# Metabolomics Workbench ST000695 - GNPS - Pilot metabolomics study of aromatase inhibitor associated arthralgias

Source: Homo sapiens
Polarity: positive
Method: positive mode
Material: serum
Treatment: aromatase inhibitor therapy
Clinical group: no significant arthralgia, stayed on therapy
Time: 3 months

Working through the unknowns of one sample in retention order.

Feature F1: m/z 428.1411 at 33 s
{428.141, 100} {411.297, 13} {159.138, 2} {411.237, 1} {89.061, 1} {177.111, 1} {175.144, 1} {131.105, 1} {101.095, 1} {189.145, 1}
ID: By mass alone: 89.061 C4H9O2+.

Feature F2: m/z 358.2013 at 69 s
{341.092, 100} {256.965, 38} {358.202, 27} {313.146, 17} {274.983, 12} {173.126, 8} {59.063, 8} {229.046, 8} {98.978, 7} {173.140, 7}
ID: Precursor loses C2H7N to 313.146. By mass alone: 173.140 C7H17N4O+.

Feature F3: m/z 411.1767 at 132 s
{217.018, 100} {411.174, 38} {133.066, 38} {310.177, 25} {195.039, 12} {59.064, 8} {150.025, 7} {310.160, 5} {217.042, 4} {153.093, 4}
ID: Ranked ion formulas (unconfirmed): C20H31N2O3S2+ (score 0.10, explains 82%).

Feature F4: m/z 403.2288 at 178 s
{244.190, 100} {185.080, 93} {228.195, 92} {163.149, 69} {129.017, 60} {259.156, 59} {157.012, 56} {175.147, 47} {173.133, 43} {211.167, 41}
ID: By mass alone: 173.133 C13H17+, 163.149 C12H19+.

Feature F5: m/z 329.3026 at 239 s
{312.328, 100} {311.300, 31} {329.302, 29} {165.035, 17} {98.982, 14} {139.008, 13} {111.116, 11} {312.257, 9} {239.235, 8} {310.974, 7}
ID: Best ion formula, uncertain: C20H41O3+. This spectrum alone may not be enough to confirm it.

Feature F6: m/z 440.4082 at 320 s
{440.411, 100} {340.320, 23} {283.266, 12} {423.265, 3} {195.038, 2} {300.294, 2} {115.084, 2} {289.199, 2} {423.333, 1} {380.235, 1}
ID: Likely formula C27H53NO3 ([M+H]+, ion C27H54NO3+). This scan alone may not settle the call.
Peak formulas, by exact mass: 440.411 C27H54NO3+ (precursor) | 340.320 C21H42NO2+ (C6H12O lost) | 283.266 C18H35O2+ (C9H19NO lost)
Structure candidates for C27H53NO3 [M+H]+, most likely first: CCCCCCCCCCCCCCCC(=O)OCCN1C(C)(C)CC(O)CC1(C)C (in silico), p=0.18 | none of these, p=0.82

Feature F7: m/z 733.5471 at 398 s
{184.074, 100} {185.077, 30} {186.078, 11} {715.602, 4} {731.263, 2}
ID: Best ion formula, uncertain: C39H78N2O8P+. This ion alone may not settle the call.
Peak formulas, by exact mass: 184.074 C5H15NO4P+

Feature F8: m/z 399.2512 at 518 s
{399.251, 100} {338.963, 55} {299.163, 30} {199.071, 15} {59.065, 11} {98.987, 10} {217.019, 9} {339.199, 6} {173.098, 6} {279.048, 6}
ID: Best ion formula, uncertain: C18H40O7P+.

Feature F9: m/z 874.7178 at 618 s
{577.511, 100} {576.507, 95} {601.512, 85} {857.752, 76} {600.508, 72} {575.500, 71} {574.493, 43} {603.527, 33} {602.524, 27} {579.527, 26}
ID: Best ion formula, uncertain: C53H96NO8+. This spectrum alone may not be enough to confirm it.

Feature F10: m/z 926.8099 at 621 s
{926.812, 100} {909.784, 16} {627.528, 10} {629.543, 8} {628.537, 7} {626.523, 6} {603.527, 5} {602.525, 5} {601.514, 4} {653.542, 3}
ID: Ion formula C59H106NO6+; adduct and structure open. Class: Glycerolipids. The selected precursor is its M+2 isotope peak.

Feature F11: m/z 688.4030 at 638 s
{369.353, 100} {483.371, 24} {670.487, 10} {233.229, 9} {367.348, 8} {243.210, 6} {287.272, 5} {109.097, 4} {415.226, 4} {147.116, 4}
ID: Ranked ion formulas (unconfirmed): C36H59NNaO10+ (score 0.12, explains 80%).

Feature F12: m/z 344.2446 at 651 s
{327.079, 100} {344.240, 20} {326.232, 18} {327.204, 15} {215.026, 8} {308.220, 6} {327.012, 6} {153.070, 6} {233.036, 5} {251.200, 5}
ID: Best ion formula, uncertain: C18H34NO5+. This spectrum alone may not be enough to confirm it. Some main peaks are unassigned, so the spectrum may be mixed.

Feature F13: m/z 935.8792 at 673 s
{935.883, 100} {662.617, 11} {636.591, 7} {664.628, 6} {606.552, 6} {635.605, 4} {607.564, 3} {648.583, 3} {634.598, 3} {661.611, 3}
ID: Best ion formula, uncertain: C58H115N2O6+. This ion alone may not settle the call.

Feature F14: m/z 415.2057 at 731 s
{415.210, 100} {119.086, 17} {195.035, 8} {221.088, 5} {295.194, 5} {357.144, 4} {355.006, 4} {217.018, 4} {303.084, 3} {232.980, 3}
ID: By mass alone: 119.086 C9H11+.

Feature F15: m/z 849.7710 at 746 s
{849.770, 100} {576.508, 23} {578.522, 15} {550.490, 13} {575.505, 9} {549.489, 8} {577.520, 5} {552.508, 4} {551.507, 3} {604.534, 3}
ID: Best ion formula, uncertain: C53H102NO6+. The selected precursor is its M+1 isotope peak.

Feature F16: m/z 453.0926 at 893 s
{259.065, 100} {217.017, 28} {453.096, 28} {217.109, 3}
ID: Ranked ion formulas (unconfirmed): C17H22N2NaO9S+ (score 0.16, explains 78%).

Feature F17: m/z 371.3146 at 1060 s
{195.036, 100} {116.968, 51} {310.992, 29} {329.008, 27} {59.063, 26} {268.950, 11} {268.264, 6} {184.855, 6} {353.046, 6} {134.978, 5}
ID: Best ion formula, uncertain: C22H43O4+. This spectrum alone may not be enough to confirm it. Some main peaks are unassigned, so the spectrum may be mixed.

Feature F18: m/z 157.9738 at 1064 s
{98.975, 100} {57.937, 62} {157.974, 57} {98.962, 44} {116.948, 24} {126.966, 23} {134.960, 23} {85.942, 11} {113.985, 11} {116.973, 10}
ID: Reads as inorganic or metal-containing ion.

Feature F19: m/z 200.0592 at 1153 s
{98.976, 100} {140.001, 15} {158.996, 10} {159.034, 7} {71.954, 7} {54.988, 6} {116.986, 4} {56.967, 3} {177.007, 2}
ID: Probably not a sample metabolite as such: calcium adduct ion, CaC7H14NO3+.
